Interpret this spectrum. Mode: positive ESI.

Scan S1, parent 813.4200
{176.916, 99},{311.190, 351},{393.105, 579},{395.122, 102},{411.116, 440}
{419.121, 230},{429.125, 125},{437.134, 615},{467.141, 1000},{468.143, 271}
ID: Unknown. Retention 420 s.

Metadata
Species: Mus musculus
MS platform: Q Exactive
Method: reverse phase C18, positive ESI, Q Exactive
Extract: methanol-water (1:1)
Material: jejunum
Dataset: ABX 3D Mouse Plates 1-16
